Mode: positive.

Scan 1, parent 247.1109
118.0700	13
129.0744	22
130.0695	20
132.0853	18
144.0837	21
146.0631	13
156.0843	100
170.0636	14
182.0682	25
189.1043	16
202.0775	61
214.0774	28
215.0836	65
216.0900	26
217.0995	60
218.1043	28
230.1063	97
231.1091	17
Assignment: Tentative composition C13H15N2O3+. This scan alone may not settle the call. Some main peaks are unassigned, so the spectrum may be mixed. Observed at 149 s.

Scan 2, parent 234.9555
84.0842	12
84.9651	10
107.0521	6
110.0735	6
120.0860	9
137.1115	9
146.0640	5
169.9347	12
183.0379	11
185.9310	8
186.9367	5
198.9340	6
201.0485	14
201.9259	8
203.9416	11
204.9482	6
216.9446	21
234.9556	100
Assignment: Likely inorganic or metal-containing ion. This scan alone may not settle the call. Observed at 150 s.

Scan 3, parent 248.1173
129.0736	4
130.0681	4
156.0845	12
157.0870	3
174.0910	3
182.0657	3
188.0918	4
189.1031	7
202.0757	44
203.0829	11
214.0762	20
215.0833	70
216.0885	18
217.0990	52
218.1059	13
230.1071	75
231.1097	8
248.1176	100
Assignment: Neutral losses: H2O to 230.1071, CH2O to 218.1059, C2H6O to 202.0757. No confident formula. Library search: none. Observed at 151 s.

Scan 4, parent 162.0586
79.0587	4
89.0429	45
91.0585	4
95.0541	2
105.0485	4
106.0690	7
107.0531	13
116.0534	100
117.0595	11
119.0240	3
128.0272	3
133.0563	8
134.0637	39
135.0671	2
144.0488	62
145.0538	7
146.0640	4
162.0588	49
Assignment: Tentative composition C6H12NO2S+. This scan alone may not settle the call. Observed at 157 s.
Annotated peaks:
  89.0429 = C4H9S+ loss of C2H3NO2
  106.0690 = C4H12NS+ loss of C2O2
  107.0531 = C4H11OS+ loss of C2HNO
  116.0534 = C5H10NS+ loss of CH2O2
  134.0637 = C5H12NOS+ loss of CO
  144.0488 = C6H10NOS+ loss of H2O
  162.0588 = C6H12NO2S+ precursor

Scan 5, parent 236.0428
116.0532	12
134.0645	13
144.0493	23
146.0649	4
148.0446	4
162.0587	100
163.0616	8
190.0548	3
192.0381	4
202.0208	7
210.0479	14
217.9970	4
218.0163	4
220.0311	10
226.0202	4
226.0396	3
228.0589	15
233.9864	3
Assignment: Candidate ion formulas, none certain: C8H14NO3S2+ (47% of fragment height). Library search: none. Observed at 157 s.

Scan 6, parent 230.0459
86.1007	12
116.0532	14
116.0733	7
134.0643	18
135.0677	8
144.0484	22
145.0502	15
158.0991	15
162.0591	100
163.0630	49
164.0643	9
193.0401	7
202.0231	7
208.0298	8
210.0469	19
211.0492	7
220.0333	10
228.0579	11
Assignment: Ion C7H13NNaO4S+, likely [M+Na]+ of C7H13NO4S; structure open. Likely class: Carboxylic acids and derivatives. This ion alone may not settle the call. Observed at 158 s.
Annotated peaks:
  116.0532 = C5H10NS+
  134.0643 = C5H12NOS+ loss of C2HNaO3
  144.0484 = C6H10NOS+ loss of CH3NaO3
  145.0502 = C6H9O4+ loss of CH4NNaS
  162.0591 = C6H12NO2S+ loss of CHNaO2

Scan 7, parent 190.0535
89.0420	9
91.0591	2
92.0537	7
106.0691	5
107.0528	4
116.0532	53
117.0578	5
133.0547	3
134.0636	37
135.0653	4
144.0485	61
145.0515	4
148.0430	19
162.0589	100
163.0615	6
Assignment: Likely metal adduct ion. Observed at 160 s.

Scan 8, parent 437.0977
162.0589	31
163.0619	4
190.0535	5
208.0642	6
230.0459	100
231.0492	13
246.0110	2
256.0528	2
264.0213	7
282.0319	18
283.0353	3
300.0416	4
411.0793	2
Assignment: Tentative composition C20H18N2NaO8+. Observed at 160 s.

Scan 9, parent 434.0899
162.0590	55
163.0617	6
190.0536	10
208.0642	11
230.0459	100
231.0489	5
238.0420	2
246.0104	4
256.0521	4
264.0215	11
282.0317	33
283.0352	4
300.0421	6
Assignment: Candidate ion formulas, none certain: C15H20N3O10S+ (100% of fragment height). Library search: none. Observed at 160 s.

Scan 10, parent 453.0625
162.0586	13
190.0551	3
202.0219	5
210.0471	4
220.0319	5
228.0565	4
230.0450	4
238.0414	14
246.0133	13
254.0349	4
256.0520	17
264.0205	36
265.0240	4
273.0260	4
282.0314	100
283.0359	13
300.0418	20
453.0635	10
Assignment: Candidate ion formulas, none certain: C18H17N2O10S+ (100% of fragment height). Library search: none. Observed at 161 s.

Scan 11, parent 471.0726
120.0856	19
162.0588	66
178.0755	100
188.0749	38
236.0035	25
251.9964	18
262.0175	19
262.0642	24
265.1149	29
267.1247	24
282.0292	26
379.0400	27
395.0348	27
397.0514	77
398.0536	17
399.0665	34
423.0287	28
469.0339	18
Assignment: Likely metal adduct ion. Observed at 162 s.

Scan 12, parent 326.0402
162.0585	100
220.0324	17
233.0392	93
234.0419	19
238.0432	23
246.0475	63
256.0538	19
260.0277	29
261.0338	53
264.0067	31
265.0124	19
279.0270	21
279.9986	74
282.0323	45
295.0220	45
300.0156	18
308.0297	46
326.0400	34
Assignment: Ion formula C11H12N5O3S2+; adduct and structure open. Observed at 164 s.
Annotated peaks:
  256.0538 = C8H10N5O3S+ loss of C3H2S
  279.9986 = C9H6N5O2S2+ loss of C2H6O
  308.0297 = C11H10N5O2S2+ loss of H2O
  326.0400 = C11H12N5O3S2+ precursor

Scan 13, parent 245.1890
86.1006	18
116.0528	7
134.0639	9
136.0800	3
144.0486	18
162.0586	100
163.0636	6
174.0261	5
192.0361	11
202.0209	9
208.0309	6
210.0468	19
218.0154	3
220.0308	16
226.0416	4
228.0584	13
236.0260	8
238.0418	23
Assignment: Tentative composition C12H25N2O3+. This scan alone may not settle the call. Some main peaks are unassigned, so the spectrum may be mixed. Observed at 166 s.

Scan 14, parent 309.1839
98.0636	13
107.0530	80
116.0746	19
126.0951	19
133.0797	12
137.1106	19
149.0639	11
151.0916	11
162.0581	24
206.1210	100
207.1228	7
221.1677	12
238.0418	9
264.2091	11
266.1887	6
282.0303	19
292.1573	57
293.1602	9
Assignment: Tentative composition C16H25N2O4+. This scan alone may not settle the call. Some main peaks are unassigned, so the spectrum may be mixed. Observed at 168 s.

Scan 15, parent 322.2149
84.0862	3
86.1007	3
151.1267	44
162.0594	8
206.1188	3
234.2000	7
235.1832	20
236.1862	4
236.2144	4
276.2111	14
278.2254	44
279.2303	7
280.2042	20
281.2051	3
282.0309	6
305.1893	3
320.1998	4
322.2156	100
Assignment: Neutral losses: C2H2O to 280.2042, CO2 to 278.2254, CH2O2 to 276.2111. No confident formula. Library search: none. Observed at 168 s.

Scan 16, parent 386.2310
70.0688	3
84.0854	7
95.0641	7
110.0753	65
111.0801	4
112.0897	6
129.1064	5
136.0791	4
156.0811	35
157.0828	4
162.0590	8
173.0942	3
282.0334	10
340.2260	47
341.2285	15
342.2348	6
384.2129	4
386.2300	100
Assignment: Tentative composition C18H32N3O6+. This scan alone may not settle the call. Observed at 168 s.

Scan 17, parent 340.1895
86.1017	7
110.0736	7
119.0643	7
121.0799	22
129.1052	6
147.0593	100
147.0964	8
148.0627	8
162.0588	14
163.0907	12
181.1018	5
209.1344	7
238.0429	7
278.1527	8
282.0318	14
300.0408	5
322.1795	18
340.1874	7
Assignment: Neutral losses: H2O to 322.1795. Candidate ion formulas, none certain: C14H31NO6P+ (63% of fragment height). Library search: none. Observed at 168 s.

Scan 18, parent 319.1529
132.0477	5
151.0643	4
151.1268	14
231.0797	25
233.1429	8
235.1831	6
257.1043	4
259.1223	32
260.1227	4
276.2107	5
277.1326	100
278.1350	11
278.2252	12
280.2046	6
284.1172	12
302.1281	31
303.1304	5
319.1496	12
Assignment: Tentative composition C14H19N6O3+. This scan alone may not settle the call. Observed at 170 s.
Annotated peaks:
  231.0797 = C12H11N2O3+ loss of C2H8N4
  233.1429 = C12H17N4O+ loss of C2H2N2O2
  259.1223 = C13H15N4O2+ loss of CH4N2O
  277.1326 = C13H17N4O3+ loss of CH2N2
  284.1172 = C14H14N5O2+ loss of H2O + NH3
  302.1281 = C14H16N5O3+ loss of NH3
  319.1496 = C14H19N6O3+ precursor

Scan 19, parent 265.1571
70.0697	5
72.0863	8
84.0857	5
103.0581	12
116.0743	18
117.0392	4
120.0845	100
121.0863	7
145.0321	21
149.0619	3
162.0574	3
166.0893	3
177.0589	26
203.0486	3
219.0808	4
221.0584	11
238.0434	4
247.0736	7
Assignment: Ion C14H21N2O3+, likely [M+H]+ of C14H20N2O3; structure open. Some main peaks are unassigned, so the spectrum may be mixed. Observed at 171 s.

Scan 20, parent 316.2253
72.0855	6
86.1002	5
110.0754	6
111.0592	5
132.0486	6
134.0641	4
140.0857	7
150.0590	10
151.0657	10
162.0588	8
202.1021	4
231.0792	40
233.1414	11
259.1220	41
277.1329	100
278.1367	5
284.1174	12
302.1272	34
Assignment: Tentative composition C15H30N3O4+. This scan alone may not settle the call. Some main peaks are unassigned, so the spectrum may be mixed. Observed at 172 s.

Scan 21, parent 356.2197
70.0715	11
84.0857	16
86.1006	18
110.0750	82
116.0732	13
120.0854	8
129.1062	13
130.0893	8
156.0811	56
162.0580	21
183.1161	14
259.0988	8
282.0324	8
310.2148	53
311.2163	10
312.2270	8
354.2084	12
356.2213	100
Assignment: Ion formula C17H30N3O5+; adduct and structure open. This scan alone may not settle the call. Observed at 173 s.

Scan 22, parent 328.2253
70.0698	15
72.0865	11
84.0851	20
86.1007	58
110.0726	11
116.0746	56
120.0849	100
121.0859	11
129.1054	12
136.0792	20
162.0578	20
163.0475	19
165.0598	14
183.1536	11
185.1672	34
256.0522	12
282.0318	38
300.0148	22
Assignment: Tentative composition C16H30N3O4+. This scan alone may not settle the call. Some main peaks are unassigned, so the spectrum may be mixed. Observed at 173 s.

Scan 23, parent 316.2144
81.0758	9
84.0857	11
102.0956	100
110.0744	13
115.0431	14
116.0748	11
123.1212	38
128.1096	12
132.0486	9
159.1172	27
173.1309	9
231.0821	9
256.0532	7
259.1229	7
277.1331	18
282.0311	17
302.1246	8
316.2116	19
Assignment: Ion formula C16H30NO5+; adduct and structure open. This scan alone may not settle the call. Some main peaks are unassigned, so the spectrum may be mixed. Observed at 176 s.

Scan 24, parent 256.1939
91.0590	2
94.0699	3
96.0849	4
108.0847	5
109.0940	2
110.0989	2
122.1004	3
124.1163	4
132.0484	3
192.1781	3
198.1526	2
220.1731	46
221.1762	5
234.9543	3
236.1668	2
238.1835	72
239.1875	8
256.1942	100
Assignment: Ion C14H26NO3+, likely [M+H]+ of C14H25NO3; structure open. This scan alone may not settle the call. Observed at 177 s.
Annotated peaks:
  238.1835 = C14H24NO2+ loss of H2O
  256.1942 = C14H26NO3+ precursor

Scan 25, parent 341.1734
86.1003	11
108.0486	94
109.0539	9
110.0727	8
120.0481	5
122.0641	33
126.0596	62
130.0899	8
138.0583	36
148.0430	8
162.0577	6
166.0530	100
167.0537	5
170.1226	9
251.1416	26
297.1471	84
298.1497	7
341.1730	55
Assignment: Tentative composition C16H25N2O6+. Possibly formed in the source. Observed at 178 s.

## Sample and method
Sample origin: Mus musculus
Mass spectrometer: impact
Material: feces
Method: LC-MS C18 positive ESI, maXis Impact
Latitude and longitude as deposited: 32.84 N, 117.26 W
Treatment: Trypanosoma cruzi infection (CL+Luc)
Extract: 50% methanol
Time: day 17 post-infection
Health: Chagas disease (infected)
Infection phase: post
